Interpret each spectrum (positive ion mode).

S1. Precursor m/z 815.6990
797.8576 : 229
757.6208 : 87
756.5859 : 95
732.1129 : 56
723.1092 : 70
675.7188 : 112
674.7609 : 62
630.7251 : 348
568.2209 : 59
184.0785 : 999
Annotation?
Tentative composition C47H96N2O6P+. Some main peaks are unassigned, so the spectrum may be mixed. RT 2047 s.

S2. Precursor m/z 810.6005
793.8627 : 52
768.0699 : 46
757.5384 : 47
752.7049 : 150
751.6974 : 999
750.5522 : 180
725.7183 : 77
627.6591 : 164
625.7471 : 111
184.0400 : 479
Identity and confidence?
Tentative composition C46H85NO8P+. Some main peaks are unassigned, so the spectrum may be mixed. RT 2049 s.

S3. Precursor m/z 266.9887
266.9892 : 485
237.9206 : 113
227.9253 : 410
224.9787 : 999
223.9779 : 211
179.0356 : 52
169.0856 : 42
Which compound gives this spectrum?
Reads as inorganic or metal-containing ion. RT 2078 s.

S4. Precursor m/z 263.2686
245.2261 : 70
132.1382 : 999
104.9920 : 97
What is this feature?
Tentative composition C14H35N2O2+. RT 2084 s.
Fragment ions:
m/z 132.1382 C7H18NO+

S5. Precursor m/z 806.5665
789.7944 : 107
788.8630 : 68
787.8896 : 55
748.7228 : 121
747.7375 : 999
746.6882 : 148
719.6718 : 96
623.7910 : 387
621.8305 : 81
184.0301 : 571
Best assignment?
Tentative composition C46H81NO8P+. Some main peaks are unassigned, so the spectrum may be mixed. RT 2096 s.

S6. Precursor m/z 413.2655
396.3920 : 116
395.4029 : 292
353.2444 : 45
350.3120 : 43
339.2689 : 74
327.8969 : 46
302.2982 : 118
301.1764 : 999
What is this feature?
Tentative composition C24H38NaO4+. Likely class: Phenol esters. RT 2108 s.
Fragment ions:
m/z 353.2444 C22H34NaO2+
m/z 339.2689 C24H35O+
m/z 301.1764 C17H26NaO3+

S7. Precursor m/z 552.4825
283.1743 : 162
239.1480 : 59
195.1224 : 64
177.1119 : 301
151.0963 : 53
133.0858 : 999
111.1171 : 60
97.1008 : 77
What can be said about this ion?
[M+NH4]+ of C30H62O7; a weak lead is CCCCCCCCCCCCCCCCCCOCCOCCOCCOCCOCCOCCO or something close to it. Likely class: Organooxygen compounds. RT 2108 s.
Ranked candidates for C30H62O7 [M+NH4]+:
0.56 CCCCCCCCCCCCCCCCCCOCCOCCOCCOCCOCCOCCO
0.44 something else
Fragment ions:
m/z 283.1743 C12H27O7+
m/z 239.1480 C10H23O6+
m/z 195.1224 C8H19O5+
m/z 151.0963 C6H15O4+
m/z 111.1171 C8H15+
m/z 97.1008 C7H13+

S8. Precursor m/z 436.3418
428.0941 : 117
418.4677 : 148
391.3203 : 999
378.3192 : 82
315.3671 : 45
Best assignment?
[M+NH4]+ of C26H42O4; best candidate, uncertain: Maxacalcitol, C=C1C(=CC=C2CCCC3(C)C2CCC3C(C)OCCC(C)(C)O)CC(O)CC1O. RT 2123 s.
Ranked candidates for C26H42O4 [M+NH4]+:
0.58 Maxacalcitol, C=C1C(=CC=C2CCCC3(C)C2CCC3C(C)OCCC(C)(C)O)CC(O)CC1O
0.42 something else
Fragment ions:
m/z 391.3203 C25H43O3+

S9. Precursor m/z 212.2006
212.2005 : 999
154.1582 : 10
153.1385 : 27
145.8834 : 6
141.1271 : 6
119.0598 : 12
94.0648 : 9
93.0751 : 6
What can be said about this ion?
By mass alone: 154.1582 C10H20N+, 153.1385 C9H17N2+. RT 2123 s.

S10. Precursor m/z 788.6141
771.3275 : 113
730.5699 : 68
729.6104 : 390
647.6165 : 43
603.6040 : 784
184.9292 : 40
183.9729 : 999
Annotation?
Tentative composition C44H87NO8P+. RT 2137 s.

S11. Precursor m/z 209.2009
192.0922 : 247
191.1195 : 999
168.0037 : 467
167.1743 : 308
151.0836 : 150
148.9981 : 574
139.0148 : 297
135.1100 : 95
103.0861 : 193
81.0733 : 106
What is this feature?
Unassigned. RT 2149 s.

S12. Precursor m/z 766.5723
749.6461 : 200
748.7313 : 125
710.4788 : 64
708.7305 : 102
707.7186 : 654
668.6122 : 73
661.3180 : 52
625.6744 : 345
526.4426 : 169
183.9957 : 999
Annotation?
Tentative composition C44H81NO7P+. Some main peaks are unassigned, so the spectrum may be mixed. RT 2164 s.

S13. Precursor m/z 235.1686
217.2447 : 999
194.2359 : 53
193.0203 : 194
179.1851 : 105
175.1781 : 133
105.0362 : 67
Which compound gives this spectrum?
Tentative composition C15H23O2+. Some main peaks are unassigned, so the spectrum may be mixed. RT 2168 s.

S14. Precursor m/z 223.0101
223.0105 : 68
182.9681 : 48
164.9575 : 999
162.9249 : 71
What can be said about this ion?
Reads as inorganic or metal-containing ion. RT 2168 s.

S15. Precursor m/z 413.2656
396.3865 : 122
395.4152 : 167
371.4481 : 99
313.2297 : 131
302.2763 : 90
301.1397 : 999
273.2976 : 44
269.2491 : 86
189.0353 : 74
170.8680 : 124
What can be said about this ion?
Tentative composition C24H38NaO4+. Likely class: Benzene and substituted derivatives. RT 2172 s.
Ranked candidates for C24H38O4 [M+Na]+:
0.07 Diisooctyl phthalate, CC(C)CCCCCOC(=O)c1ccccc1C(=O)OCCCCCC(C)C
0.05 Dioctyl Phthalate, CCCCCCCCOC(=O)c1ccccc1C(=O)OCCCCCCCC
0.88 something else
Fragment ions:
m/z 301.1397 C16H22NaO4+

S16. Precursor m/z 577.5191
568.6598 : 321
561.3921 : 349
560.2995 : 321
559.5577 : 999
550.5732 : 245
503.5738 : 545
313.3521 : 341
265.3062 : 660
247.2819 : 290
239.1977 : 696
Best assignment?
Composition C37H69O4+; not identified further. A better scan would help confirm this. Some main peaks are unassigned, so the spectrum may be mixed. RT 2173 s.

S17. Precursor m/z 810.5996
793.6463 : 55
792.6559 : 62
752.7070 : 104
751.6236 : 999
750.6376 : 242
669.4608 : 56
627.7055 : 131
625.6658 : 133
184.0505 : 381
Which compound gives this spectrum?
Tentative composition C46H85NO8P+. Some main peaks are unassigned, so the spectrum may be mixed. RT 2175 s.

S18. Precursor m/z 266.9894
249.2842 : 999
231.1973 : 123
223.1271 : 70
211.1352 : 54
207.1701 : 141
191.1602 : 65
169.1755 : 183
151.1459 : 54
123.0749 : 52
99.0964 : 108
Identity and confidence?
Reads as inorganic or metal-containing ion. A better scan would help confirm this. RT 2185 s.

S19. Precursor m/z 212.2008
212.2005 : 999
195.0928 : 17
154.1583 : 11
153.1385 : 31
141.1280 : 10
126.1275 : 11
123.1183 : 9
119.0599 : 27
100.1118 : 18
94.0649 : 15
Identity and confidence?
Tentative composition C13H26NO+. This spectrum alone may not be enough to confirm it. RT 2185 s.

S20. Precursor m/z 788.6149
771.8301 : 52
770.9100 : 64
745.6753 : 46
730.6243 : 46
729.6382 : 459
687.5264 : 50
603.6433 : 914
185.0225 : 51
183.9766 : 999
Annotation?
Tentative composition C44H87NO8P+. RT 2201 s.
Fragment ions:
m/z 603.6433 C42H83O+

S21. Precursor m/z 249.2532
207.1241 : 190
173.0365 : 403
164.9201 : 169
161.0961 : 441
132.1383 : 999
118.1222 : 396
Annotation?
By mass alone: 132.1383 C7H18NO+, 118.1222 C6H16NO+. RT 2204 s.

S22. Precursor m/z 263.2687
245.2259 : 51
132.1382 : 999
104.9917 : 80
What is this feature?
Tentative composition C14H35N2O2+. RT 2212 s.
Fragment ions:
m/z 132.1382 C7H18NO+

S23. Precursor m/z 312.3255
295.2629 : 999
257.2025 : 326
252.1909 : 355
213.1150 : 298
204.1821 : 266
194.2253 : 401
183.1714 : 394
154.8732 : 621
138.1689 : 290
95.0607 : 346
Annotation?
Tentative composition C20H42NO+. Some main peaks are unassigned, so the spectrum may be mixed. RT 2223 s.

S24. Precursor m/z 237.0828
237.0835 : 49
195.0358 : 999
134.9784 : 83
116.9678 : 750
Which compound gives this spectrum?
Probably not a sample metabolite as such: calcium adduct ion, CaC8H21O3S+. RT 2228 s.

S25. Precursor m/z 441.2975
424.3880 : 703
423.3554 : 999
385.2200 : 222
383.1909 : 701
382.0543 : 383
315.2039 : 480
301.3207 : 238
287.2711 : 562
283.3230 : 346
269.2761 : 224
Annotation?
Tentative composition C26H42NaO4+. Another ion of the same compound would help confirm this. Some main peaks are unassigned, so the spectrum may be mixed. RT 2232 s.

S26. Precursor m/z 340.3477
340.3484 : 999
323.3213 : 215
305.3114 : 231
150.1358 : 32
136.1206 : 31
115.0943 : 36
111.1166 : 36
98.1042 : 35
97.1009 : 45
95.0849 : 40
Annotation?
Mass differences fit NH3 to 323.3213, H2O + NH3 to 305.3114. By mass alone: 111.1166 C8H15+, 97.1009 C7H13+, 95.0849 C7H11+. RT 2234 s.

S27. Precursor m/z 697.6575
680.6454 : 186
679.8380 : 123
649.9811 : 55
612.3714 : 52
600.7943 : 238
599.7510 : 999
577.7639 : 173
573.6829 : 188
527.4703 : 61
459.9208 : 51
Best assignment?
Reads as inorganic or metal-containing ion. RT 2244 s.

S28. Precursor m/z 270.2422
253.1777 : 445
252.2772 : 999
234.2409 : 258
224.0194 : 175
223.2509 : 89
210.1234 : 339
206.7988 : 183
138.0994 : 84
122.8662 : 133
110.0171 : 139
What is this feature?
Composition C16H32NO2+; not identified further. Some main peaks are unassigned, so the spectrum may be mixed. RT 2259 s.

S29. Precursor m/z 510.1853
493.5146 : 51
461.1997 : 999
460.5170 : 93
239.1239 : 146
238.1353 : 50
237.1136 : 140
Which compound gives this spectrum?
Formula candidates: C22H34NNaO9P+ (63% of fragment height). RT 2260 s.

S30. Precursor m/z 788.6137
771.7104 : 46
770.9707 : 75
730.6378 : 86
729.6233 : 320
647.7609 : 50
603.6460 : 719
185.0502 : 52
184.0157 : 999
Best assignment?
Likely formula C44H86NO8P ([M+H]+, ion C44H87NO8P+). Likely class: Glycerophospholipids. RT 2266 s.
Fragment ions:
m/z 603.6460 C42H83O+
m/z 184.0157 C7H7NO3P+

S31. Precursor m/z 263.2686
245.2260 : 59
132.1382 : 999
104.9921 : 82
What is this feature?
Tentative composition C14H35N2O2+. RT 2272 s.
Fragment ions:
m/z 132.1382 C7H18NO+

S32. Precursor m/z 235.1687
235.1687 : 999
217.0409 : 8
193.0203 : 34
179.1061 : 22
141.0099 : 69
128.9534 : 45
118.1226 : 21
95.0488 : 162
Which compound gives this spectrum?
Tentative composition C15H23O2+. RT 2286 s.
Ranked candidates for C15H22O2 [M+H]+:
0.27 3,5-Di-tert-butylsalicylaldehyde, CC(C)(C)c1cc(C=O)c(O)c(C(C)(C)C)c1
0.73 something else
Fragment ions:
m/z 235.1687 C15H23O2+ (precursor)
m/z 179.1061 C11H15O2+
m/z 95.0488 C6H7O+

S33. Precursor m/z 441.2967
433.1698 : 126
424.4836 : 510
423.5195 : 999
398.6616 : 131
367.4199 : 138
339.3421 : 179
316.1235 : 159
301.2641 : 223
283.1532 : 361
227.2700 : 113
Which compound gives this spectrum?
Tentative composition C26H42NaO4+. Another ion of the same compound would help confirm this. RT 2294 s.

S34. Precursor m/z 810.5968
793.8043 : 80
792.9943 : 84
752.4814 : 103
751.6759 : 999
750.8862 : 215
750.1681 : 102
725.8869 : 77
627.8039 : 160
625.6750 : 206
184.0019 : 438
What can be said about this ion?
Tentative composition C46H85NO8P+. Some main peaks are unassigned, so the spectrum may be mixed. RT 2312 s.

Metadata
Organism: Papio anubis
Acquired on: LTQ Orbitrap Velos (Thermo Scientific)
Study design: Study of how moderate maternal nutrient restriction causing intrauterine growth restriction affects fetal baboon cardiac tissue. Lipidomics of fetal heart tissue was done, with fetuses from control-fed or 70% diet-restricted mothers.
Material: fetal cardiac tissue
Data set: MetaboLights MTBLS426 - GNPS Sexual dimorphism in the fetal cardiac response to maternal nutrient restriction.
Tags: Papio anubis
